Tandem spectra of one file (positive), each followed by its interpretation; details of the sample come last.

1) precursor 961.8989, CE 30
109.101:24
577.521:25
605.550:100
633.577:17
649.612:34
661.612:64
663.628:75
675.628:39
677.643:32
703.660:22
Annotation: Tentative composition C61H118NO6+. Elutes at 1312 s.

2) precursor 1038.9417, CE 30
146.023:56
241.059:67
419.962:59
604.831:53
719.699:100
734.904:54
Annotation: Tentative composition C67H124NO6+. A better scan would help confirm this. Elutes at 1312 s.

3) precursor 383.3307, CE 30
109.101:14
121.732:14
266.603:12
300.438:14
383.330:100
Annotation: Tentative composition C27H43O+. A better scan would help confirm this. Elutes at 1312 s.

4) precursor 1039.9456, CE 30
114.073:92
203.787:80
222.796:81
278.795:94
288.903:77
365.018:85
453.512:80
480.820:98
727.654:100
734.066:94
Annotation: Tentative composition C67H124NO6+. What was isolated is the M+1 isotope of that ion. Elutes at 1312 s.

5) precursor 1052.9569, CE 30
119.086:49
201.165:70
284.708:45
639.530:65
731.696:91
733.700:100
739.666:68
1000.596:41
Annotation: Tentative composition C68H126NO6+. Elutes at 1312 s.

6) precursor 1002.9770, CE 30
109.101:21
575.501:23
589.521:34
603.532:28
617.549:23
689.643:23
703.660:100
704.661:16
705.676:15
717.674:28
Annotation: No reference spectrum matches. No formula scored well. By mass alone: 109.101 C8H13+. The spectrum may be mixed. Elutes at 1312 s.

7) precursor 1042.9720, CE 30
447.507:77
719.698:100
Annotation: Tentative composition C67H128NO6+. A better scan would help confirm this. Elutes at 1312 s.

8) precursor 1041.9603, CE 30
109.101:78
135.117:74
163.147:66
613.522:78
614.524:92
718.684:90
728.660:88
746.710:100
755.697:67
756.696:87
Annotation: Tentative composition C67H126NO6+. What was isolated is the M+1 isotope of that ion. Confidence 0.80. Elutes at 1312 s.

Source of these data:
Species: Caenorhabditis elegans
MS platform: Thermo Orbitrap ID-X Tribrid
Run details: medium: NGM plates with OP50, 51 mM NaCl; genotype: wild type; time: day 1 adult; method: positive mode lipidomics, C18; material: whole worms (day 1 adults); chromatography: Reversed phase; Thermo Accucore Vanquish C18+ UHPLC (100 x 2.1mm, 1.5um)
Data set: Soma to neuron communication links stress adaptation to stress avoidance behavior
